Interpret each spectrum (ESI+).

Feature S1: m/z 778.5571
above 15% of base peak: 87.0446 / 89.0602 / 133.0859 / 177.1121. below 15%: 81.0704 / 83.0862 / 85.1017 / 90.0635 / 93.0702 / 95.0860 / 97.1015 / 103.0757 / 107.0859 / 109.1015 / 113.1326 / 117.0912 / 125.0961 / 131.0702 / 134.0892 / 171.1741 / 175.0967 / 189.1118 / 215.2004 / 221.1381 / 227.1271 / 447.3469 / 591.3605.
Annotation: Low-mass fragments fit 117.0912 C6H13O2+, 103.0757 C5H11O2+, 89.0602 C4H9O2+, 87.0446 C4H7O2+. Commonly read as 89.0602 (polyethylene glycol unit), though other structures fit. tR 301 s.

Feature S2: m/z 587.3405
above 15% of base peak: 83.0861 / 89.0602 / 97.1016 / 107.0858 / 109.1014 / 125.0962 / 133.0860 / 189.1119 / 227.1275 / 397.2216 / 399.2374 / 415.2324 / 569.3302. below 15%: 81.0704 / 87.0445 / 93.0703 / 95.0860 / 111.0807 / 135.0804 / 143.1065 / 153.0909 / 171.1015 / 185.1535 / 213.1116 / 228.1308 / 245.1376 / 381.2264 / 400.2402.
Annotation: Tentative composition C30H51O11+. tR 302 s.
Fragment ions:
- 569.3302 C30H49O10+
- 415.2324 C21H35O8+
- 399.2374 C21H35O7+
- 397.2216 C21H33O7+
- 381.2264 C21H33O6+
- 245.1376 C12H21O5+
- 227.1275 C12H19O4+
- 213.1116 C11H17O4+
- 189.1119 C9H17O4+
- 185.1535 C11H21O2+
- 171.1015 C9H15O3+
- 153.0909 C9H13O2+
- 143.1065 C8H15O2+
- 135.0804 C9H11O+
- 125.0962 C8H13O+
- 111.0807 C7H11O+
- 109.1014 C8H13+
- 107.0858 C8H11+
- 97.1016 C7H13+
- 95.0860 C7H11+
- 93.0703 C7H9+
- 89.0602 C4H9O2+
- 87.0445 C4H7O2+
- 83.0861 C6H11+
- 81.0704 C6H9+

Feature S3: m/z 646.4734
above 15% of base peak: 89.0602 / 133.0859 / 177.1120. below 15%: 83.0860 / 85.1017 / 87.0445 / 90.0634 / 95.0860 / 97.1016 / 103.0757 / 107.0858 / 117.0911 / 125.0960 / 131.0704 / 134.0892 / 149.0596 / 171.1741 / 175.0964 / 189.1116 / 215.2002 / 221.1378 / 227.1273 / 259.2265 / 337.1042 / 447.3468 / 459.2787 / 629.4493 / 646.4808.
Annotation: [M+NH4]+ of C31H64O12; a weak lead is CCCCCCCCCOCCOCCOCCOCCOCCOCCOCCOCCOCCOCCOCCO or something close to it. tR 302 s.
Fragment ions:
- 646.4808 precursor
- 227.1273 C12H19O4+
- 221.1378 C10H21O5+
- 215.2002 C13H27O2+
- 177.1120 C8H17O4+
- 171.1741 C11H23O+
- 149.0596 C9H9O2+
- 131.0704 C6H11O3+
- 125.0960 C8H13O+
- 117.0911 C6H13O2+
- 103.0757 C5H11O2+
- 89.0602 C4H9O2+
- 87.0445 C4H7O2+
- 85.1017 C6H13+
Possible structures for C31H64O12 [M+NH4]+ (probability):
- 0.36 CCCCCCCCCOCCOCCOCCOCCOCCOCCOCCOCCOCCOCCOCCO
- 0.64 not listed

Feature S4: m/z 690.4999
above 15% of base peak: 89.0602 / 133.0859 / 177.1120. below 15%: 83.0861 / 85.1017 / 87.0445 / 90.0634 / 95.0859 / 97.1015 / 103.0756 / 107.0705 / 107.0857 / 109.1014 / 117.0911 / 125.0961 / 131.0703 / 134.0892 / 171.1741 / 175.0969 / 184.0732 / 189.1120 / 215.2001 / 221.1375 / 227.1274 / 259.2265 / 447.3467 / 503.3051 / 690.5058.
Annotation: Likely formula C33H68O13 ([M+NH4]+, ion C33H72NO13+). Likely class: Organooxygen compounds. A better scan would help confirm this. tR 303 s.
Fragment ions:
- 690.5058 precursor
- 227.1274 C12H19O4+
- 215.2001 C13H27O2+
- 189.1120 C9H17O4+
- 177.1120 C8H17O4+
- 175.0969 C8H15O4+
- 171.1741 C11H23O+
- 131.0703 C6H11O3+
- 125.0961 C8H13O+
- 117.0911 C6H13O2+
- 103.0756 C5H11O2+
- 97.1015 C7H13+
- 89.0602 C4H9O2+
- 87.0445 C4H7O2+
- 85.1017 C6H13+
Possible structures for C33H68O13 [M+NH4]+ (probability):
- 0.43 CCCCCCCCCOCCOCCOCCOCCOCCOCCOCCOCCOCCOCCOCCOCCO
- 0.57 not listed

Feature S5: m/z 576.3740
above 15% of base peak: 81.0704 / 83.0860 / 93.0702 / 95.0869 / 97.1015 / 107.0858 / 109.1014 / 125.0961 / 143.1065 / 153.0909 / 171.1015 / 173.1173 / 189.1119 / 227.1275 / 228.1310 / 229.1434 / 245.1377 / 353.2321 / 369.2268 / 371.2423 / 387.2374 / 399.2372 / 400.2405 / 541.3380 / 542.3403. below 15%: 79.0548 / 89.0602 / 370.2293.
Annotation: Tentative composition C29H54NO10+. tR 303 s.
Fragment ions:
- 541.3380 C29H49O9+
- 399.2372 C21H35O7+
- 387.2374 C20H35O7+
- 371.2423 C20H35O6+
- 369.2268 C20H33O6+
- 353.2321 C20H33O5+
- 245.1377 C12H21O5+
- 229.1434 C12H21O4+
- 227.1275 C12H19O4+
- 189.1119 C9H17O4+
- 173.1173 C9H17O3+
- 171.1015 C9H15O3+
- 153.0909 C9H13O2+
- 143.1065 C8H15O2+
- 125.0961 C8H13O+
- 109.1014 C8H13+
- 107.0858 C8H11+
- 97.1015 C7H13+
- 93.0702 C7H9+
- 89.0602 C4H9O2+
- 83.0860 C6H11+
- 81.0704 C6H9+
- 79.0548 C6H7+

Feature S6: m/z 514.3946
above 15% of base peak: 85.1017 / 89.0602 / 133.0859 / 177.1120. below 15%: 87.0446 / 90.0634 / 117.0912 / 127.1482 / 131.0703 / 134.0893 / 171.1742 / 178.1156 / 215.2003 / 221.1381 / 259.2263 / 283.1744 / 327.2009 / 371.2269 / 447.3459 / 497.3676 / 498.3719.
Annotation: [M+NH4]+ of C25H52O9; best candidate, uncertain: CCCCCCCCCOCCOCCOCCOCCOCCOCCOCCOCCO. Likely class: Organooxygen compounds. tR 303 s.
Fragment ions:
- 497.3676 C25H53O9+
- 371.2269 C16H35O9+
- 327.2009 C14H31O8+
- 259.2263 C15H31O3+
- 221.1381 C10H21O5+
- 215.2003 C13H27O2+
- 177.1120 C8H17O4+
- 171.1742 C11H23O+
- 117.0912 C6H13O2+
- 89.0602 C4H9O2+
- 87.0446 C4H7O2+
- 85.1017 C6H13+
Possible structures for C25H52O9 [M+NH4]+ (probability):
- 0.64 CCCCCCCCCOCCOCCOCCOCCOCCOCCOCCOCCO
- 0.36 not listed

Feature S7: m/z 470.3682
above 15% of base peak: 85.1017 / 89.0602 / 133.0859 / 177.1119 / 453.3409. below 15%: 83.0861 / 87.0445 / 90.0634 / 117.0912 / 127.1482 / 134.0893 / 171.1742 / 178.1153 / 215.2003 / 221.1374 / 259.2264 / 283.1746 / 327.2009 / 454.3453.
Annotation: [M+NH4]+ of C23H48O8; best candidate, uncertain: CCCCCCCCCOCCOCCOCCOCCOCCOCCOCCO. Likely class: Organooxygen compounds. tR 304 s.
Fragment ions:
- 453.3409 C23H49O8+
- 327.2009 C14H31O8+
- 283.1746 C12H27O7+
- 215.2003 C13H27O2+
- 177.1119 C8H17O4+
- 171.1742 C11H23O+
- 117.0912 C6H13O2+
- 89.0602 C4H9O2+
- 87.0445 C4H7O2+
- 85.1017 C6H13+
Possible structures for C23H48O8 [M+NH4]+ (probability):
- 0.62 CCCCCCCCCOCCOCCOCCOCCOCCOCCOCCO
- 0.38 not listed

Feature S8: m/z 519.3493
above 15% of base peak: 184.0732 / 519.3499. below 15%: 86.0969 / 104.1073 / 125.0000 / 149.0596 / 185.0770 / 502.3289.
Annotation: Low-mass fragments fit 104.1073 C5H14NO+, 86.0969 C5H12N+. Commonly read as 104.1073 (choline), though other structures fit. tR 304 s.

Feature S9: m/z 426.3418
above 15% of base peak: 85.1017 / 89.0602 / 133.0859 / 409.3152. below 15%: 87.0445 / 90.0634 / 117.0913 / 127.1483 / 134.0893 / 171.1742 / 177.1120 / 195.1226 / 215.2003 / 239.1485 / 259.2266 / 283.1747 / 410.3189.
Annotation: [M+NH4]+ of C21H44O7; best candidate, uncertain: CCCCCCCCCOCCOCCOCCOCCOCCOCCO. Likely class: Organooxygen compounds. tR 304 s.
Fragment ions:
- 409.3152 C21H45O7+
- 283.1747 C12H27O7+
- 239.1485 C10H23O6+
- 215.2003 C13H27O2+
- 177.1120 C8H17O4+
- 171.1742 C11H23O+
- 89.0602 C4H9O2+
- 85.1017 C6H13+
Possible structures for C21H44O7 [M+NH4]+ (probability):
- 0.65 CCCCCCCCCOCCOCCOCCOCCOCCOCCO
- 0.35 not listed

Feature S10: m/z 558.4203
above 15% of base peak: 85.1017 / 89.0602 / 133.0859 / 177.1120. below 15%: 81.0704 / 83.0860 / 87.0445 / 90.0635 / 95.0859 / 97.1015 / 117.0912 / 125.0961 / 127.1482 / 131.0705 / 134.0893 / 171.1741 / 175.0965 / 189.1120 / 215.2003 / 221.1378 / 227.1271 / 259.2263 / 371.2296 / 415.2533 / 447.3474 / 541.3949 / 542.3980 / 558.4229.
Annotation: [M+NH4]+ of C27H56O10; best candidate, uncertain: CCCCCCCCCOCCOCCOCCOCCOCCOCCOCCOCCOCCO. Likely class: Organooxygen compounds. tR 304 s.
Fragment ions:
- 558.4229 precursor
- 541.3949 C27H57O10+
- 259.2263 C15H31O3+
- 221.1378 C10H21O5+
- 215.2003 C13H27O2+
- 177.1120 C8H17O4+
- 171.1741 C11H23O+
- 117.0912 C6H13O2+
- 89.0602 C4H9O2+
- 87.0445 C4H7O2+
- 85.1017 C6H13+
Possible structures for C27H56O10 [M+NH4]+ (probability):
- 0.69 CCCCCCCCCOCCOCCOCCOCCOCCOCCOCCOCCOCCO
- 0.31 not listed

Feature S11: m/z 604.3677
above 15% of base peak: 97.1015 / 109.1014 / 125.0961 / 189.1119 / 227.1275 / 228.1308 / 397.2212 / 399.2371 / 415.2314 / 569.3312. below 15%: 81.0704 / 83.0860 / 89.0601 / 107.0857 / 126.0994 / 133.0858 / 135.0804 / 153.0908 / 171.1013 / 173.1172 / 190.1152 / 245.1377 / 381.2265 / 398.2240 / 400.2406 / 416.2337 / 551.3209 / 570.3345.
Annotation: Tentative composition C30H54NO11+. tR 305 s.
Fragment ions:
- 569.3312 C30H49O10+
- 551.3209 C30H47O9+
- 415.2314 C21H35O8+
- 399.2371 C21H35O7+
- 397.2212 C21H33O7+
- 381.2265 C21H33O6+
- 245.1377 C12H21O5+
- 227.1275 C12H19O4+
- 189.1119 C9H17O4+
- 173.1172 C9H17O3+
- 171.1013 C9H15O3+
- 153.0908 C9H13O2+
- 135.0804 C9H11O+
- 125.0961 C8H13O+
- 109.1014 C8H13+
- 107.0857 C8H11+
- 97.1015 C7H13+
- 89.0601 C4H9O2+
- 83.0860 C6H11+
- 81.0704 C6H9+

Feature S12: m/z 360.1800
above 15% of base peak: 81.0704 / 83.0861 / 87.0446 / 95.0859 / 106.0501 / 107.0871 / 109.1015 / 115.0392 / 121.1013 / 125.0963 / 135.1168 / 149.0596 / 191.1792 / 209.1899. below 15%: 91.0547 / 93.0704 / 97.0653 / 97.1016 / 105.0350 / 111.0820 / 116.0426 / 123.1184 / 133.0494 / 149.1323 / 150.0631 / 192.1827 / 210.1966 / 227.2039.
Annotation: Tentative composition C20H26NO5+. tR 305 s.
Fragment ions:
- 191.1792 C14H23+
- 149.1323 C11H17+
- 149.0596 C9H9O2+
- 135.1168 C10H15+
- 133.0494 C5H9O4+
- 125.0963 C8H13O+
- 121.1013 C9H13+
- 115.0392 C5H7O3+
- 109.1015 C8H13+
- 106.0501 C3H8NO3+
- 97.1016 C7H13+
- 97.0653 C6H9O+
- 95.0859 C7H11+
- 93.0704 C7H9+
- 91.0547 C7H7+
- 87.0446 C4H7O2+
- 83.0861 C6H11+
- 81.0704 C6H9+
Possible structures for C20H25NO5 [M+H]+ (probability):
- 0.10 CC(C)C12OC1C1OC13C1(C)CCC4=C(COC4=O)C1CC1OC13C2N
- 0.04 4-[4-(1-adamantyl)-2-nitrophenoxy]butanoic acid, O=C(O)CCCOc1ccc(C23CC4CC(CC(C4)C2)C3)cc1[N+](=O)[O-]
- 0.86 not listed

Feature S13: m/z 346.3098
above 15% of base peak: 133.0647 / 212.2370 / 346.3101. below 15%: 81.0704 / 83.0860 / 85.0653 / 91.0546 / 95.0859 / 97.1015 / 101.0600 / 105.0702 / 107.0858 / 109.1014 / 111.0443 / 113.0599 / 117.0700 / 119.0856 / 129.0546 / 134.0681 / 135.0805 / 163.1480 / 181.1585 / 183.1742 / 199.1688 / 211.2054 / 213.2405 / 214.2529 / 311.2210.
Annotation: Likely formula C23H40NO ([M]+, ion C23H40NO+). tR 306 s.
Fragment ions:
- 346.3101 precursor
- 214.2529 C14H32N+
- 212.2370 C14H30N+
- 211.2054 C14H27O+
- 183.1742 C12H23O+
- 181.1585 C12H21O+
- 163.1480 C12H19+
- 135.0805 C9H11O+
- 133.0647 C9H9O+
- 119.0856 C9H11+
- 117.0700 C9H9+
- 109.1014 C8H13+
- 105.0702 C8H9+
- 97.1015 C7H13+
- 95.0859 C7H11+
- 91.0546 C7H7+
- 85.0653 C5H9O+
- 83.0860 C6H11+
- 81.0704 C6H9+
Possible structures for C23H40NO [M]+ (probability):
- 0.18 CCCCCCCCCCCC[N+](C)(C)Cc1ccc(C(C)=O)cc1 (in silico)
- 0.82 not listed

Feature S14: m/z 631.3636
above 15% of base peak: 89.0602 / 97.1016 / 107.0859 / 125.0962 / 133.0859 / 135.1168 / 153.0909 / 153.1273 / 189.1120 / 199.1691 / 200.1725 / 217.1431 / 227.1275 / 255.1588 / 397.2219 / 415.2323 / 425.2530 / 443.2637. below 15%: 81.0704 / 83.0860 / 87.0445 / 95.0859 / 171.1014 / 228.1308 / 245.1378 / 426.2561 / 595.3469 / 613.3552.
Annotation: Tentative formulas, best first: C30H56NaO12+ (score 0.10, explains 96%). Losses from the precursor: H2O to 613.3552. Low-mass fragments fit 135.1168 C10H15+, 107.0859 C8H11+, 97.1016 C7H13+, 95.0859 C7H11+, 89.0602 C4H9O2+, 87.0445 C4H7O2+, 83.0860 C6H11+, 81.0704 C6H9+. Commonly read as 89.0602 (polyethylene glycol unit), though other structures fit. tR 306 s.

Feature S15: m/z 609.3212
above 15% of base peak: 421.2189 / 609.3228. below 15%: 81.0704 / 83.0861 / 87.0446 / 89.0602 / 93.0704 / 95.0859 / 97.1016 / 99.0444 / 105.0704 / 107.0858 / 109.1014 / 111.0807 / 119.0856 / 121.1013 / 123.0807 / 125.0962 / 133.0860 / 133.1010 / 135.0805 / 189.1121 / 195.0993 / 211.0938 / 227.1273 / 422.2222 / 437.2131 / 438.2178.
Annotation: Tentative composition C30H50NaO11+. tR 306 s.
Fragment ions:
- 609.3228 precursor
- 437.2131 C21H34NaO8+
- 421.2189 C21H34NaO7+
- 227.1273 C12H19O4+
- 211.0938 C9H16NaO4+
- 195.0993 C9H16NaO3+
- 189.1121 C9H17O4+
- 135.0805 C9H11O+
- 125.0962 C8H13O+
- 123.0807 C8H11O+
- 121.1013 C9H13+
- 119.0856 C9H11+
- 111.0807 C7H11O+
- 109.1014 C8H13+
- 107.0858 C8H11+
- 105.0704 C8H9+
- 99.0444 C5H7O2+
- 97.1016 C7H13+
- 95.0859 C7H11+
- 93.0704 C7H9+
- 89.0602 C4H9O2+
- 87.0446 C4H7O2+
- 83.0861 C6H11+
- 81.0704 C6H9+

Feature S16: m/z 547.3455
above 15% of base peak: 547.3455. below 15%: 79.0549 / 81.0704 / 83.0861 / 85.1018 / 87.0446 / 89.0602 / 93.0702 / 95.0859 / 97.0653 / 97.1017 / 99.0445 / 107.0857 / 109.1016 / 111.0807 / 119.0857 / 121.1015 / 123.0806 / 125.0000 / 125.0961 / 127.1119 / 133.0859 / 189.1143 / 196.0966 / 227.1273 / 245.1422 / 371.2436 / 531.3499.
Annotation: Low-mass fragments fit 127.1119 C8H15O+, 123.0806 C8H11O+, 121.1015 C9H13+, 119.0857 C9H11+, 111.0807 C7H11O+, 109.1016 C8H13+, 107.0857 C8H11+, 99.0445 C5H7O2+, 97.1017 C7H13+, 97.0653 C6H9O+, 95.0859 C7H11+, 93.0702 C7H9+, 89.0602 C4H9O2+, 87.0446 C4H7O2+, 85.1018 C6H13+, 83.0861 C6H11+, 81.0704 C6H9+, 79.0549 C6H7+. Commonly read as 89.0602 (polyethylene glycol unit), though other structures fit. tR 307 s.

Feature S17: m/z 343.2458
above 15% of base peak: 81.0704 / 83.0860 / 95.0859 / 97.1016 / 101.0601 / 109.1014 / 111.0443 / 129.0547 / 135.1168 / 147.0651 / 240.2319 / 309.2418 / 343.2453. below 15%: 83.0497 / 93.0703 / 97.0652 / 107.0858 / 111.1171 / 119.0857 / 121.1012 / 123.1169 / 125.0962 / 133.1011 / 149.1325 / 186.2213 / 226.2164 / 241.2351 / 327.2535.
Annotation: Low-mass fragments fit 149.1325 C11H17+, 135.1168 C10H15+, 125.0962 C8H13O+, 123.1169 C9H15+, 121.1012 C9H13+, 119.0857 C9H11+, 111.1171 C8H15+, 111.0443 C6H7O2+, 109.1014 C8H13+, 107.0858 C8H11+, 101.0601 C5H9O2+, 97.1016 C7H13+, 97.0652 C6H9O+, 95.0859 C7H11+, 93.0703 C7H9+, 83.0860 C6H11+, 83.0497 C5H7O+, 81.0704 C6H9+. tR 307 s.

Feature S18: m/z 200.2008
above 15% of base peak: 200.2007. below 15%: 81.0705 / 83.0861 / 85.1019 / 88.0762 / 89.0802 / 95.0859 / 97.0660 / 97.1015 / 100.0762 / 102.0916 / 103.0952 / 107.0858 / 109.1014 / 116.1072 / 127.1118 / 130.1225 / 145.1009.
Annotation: Likely Dodecanamide, CCCCCCCCCCCC(N)=O or a close isomer (C12H25NO, [M+H]+). tR 308 s.
Fragment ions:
- 200.2007 precursor
- 130.1225 C7H16NO+
- 127.1118 C8H15O+
- 116.1072 C6H14NO+
- 109.1014 C8H13+
- 107.0858 C8H11+
- 102.0916 C5H12NO+
- 100.0762 C5H10NO+
- 97.1015 C7H13+
- 95.0859 C7H11+
- 88.0762 C4H10NO+
- 85.1019 C6H13+
- 83.0861 C6H11+
- 81.0705 C6H9+
Possible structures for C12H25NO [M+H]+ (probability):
- 0.74 Dodecanamide, CCCCCCCCCCCC(N)=O
- 0.26 not listed

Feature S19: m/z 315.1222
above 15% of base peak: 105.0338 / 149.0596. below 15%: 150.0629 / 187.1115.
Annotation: Likely Diethylene glycol dibenzoate, O=C(OCCOCCOC(=O)c1ccccc1)c1ccccc1 or a close isomer (C18H18O5, [M+H]+). tR 309 s.
Fragment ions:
- 187.1115 C13H15O+
- 149.0596 C9H9O2+
- 105.0338 C7H5O+
Possible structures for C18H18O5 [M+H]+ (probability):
- 0.42 Diethylene glycol dibenzoate, O=C(OCCOCCOC(=O)c1ccccc1)c1ccccc1
- 0.58 not listed

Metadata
Source given for the study: environmental samples
Acquired on: Q-Exactive
Preparation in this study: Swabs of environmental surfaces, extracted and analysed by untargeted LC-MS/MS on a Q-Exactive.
Setting: human habitat
Material: environmental swab
Title: MS Human Habitat Group 2
Keywords: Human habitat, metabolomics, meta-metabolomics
